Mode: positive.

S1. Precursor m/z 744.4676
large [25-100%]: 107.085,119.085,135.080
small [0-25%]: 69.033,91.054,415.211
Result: Ranked ion formulas (unconfirmed): C42H66NO10+ (97% of fragment height). If right, neutral C42H65NO10, [M+H]+. Low-mass fragments fit 135.080 C9H11O+, 119.085 C9H11+, 107.085 C8H11+, 91.054 C7H7+, 69.033 C4H5O+. Collision energy 27.5.

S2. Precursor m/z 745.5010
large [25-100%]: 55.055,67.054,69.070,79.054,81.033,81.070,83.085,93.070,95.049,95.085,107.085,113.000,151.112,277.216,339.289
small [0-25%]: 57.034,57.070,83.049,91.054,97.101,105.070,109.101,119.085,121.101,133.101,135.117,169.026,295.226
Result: Ranked ion formulas (unconfirmed): C40H74O10P+ (100% of fragment height); C45H70NaO7+ (100% of fragment height). If right, neutral C40H73O10P, [M+H]+. Low-mass fragments fit 95.085 C7H11+, 93.070 C7H9+, 81.070 C6H9+, 81.033 C5H5O+, 79.054 C6H7+, 69.070 C5H9+, 67.054 C5H7+, 55.055 C4H7+. Collision energy 27.5.

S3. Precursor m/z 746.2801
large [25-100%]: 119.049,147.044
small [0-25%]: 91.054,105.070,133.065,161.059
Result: Ion formula probably C40H44NO13+. (p = 0.51). Collision energy 27.5.

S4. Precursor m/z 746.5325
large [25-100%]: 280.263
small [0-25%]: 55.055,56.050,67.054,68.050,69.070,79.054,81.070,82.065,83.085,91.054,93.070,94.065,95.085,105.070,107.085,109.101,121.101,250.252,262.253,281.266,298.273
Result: Ranked ion formulas (unconfirmed): C40H77NO9P+ (97% of fragment height). If right, neutral C40H76NO9P, [M+H]+. Under C40H77NO9P+: fragment formulas: 298.273 C18H36NO2+, 280.263 C18H34NO+, 95.085 C7H11+, 81.070 C6H9+, 79.054 C6H7+, 67.054 C5H7+. Collision energy 27.5.

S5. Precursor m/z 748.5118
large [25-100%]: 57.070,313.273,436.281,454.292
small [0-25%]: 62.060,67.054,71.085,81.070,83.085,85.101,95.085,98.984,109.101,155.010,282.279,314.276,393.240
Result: A weak lead: PS 33:1, C39H74NO10P, [M+H]+. (p = 0.62). Collision energy 27.5.

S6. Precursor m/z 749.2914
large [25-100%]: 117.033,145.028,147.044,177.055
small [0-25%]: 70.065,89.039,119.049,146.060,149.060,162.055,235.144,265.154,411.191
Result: Ranked ion formulas (unconfirmed): C39H45N2O13+ (100% of fragment height). Low-mass fragments fit 89.039 C7H5+. Collision energy 27.5.

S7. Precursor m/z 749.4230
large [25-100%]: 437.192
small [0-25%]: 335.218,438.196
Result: Unassigned. Collision energy 27.5.

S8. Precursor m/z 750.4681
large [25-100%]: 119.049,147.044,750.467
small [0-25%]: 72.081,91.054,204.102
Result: Ranked ion formulas (unconfirmed): C43H64N3O8+ (100% of fragment height). Low-mass fragments fit 91.054 C7H7+, 72.081 C4H10N+. Often a marker: 91.054 (benzyl or tropylium); isomers are possible. Collision energy 27.5.

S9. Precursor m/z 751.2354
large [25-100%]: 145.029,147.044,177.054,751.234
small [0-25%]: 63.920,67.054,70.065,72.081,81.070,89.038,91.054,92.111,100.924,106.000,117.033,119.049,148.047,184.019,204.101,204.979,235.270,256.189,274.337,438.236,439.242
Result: Low-mass fragments fit 91.054 C7H7+, 89.038 C7H5+, 81.070 C6H9+, 72.081 C4H10N+, 70.065 C4H8N+, 67.054 C5H7+. Often a marker: 70.065 (proline immonium); isomers are possible. Collision energy 27.5.

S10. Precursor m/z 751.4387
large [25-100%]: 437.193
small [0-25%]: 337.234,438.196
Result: Unassigned. Collision energy 27.5.

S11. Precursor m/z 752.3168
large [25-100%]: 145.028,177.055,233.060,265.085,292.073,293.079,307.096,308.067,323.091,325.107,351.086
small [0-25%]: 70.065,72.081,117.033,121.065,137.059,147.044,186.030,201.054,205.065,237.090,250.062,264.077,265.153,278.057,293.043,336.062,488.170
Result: Ranked ion formulas (unconfirmed): C42H46N3O10+ (96% of fragment height). Low-mass fragments fit 121.065 C8H9O+, 72.081 C4H10N+, 70.065 C4H8N+. Often a marker: 70.065 (proline immonium); isomers are possible. Collision energy 27.5.

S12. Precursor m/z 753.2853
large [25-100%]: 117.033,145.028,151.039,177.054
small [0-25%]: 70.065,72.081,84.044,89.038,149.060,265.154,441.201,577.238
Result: Ion C38H45N2O14+, likely [M+H]+ of C38H44N2O14; structure open. (p = 0.88). Collision energy 27.5.
Ranked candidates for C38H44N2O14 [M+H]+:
  0.17 COc1cc(C=CC(=O)NCCCCNC(=O)C=Cc2ccc(OC3OC(COC(=O)c4ccc(O)c(OC)c4)C(O)C(O)C3O)c(OC)c2)ccc1O (in silico)
  0.83 not listed

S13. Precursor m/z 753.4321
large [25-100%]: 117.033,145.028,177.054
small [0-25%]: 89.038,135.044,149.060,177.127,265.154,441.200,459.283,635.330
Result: Ranked ion formulas (unconfirmed): C42H61N2O10+ (100% of fragment height). Low-mass fragments fit 89.038 C7H5+. Collision energy 27.5.

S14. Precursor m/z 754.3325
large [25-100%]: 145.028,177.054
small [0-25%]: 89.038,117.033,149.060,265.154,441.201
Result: Ranked ion formulas (unconfirmed): C42H48N3O10+ (100% of fragment height). Low-mass fragments fit 89.038 C7H5+. Collision energy 27.5.

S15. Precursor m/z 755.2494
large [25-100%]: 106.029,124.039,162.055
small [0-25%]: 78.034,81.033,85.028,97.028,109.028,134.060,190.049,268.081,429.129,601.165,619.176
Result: Ranked ion formulas (unconfirmed): C33H43N2O18+ (100% of fragment height). Low-mass fragments fit 124.039 C6H6NO2+, 109.028 C6H5O2+, 81.033 C5H5O+, 78.034 C5H4N+. Collision energy 27.5.

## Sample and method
Species named by the depositors: Zea mays
Acquired on: Q Exactive
Dataset: Reference metabolome of Zea mays, several tissues, redundant spectra removed
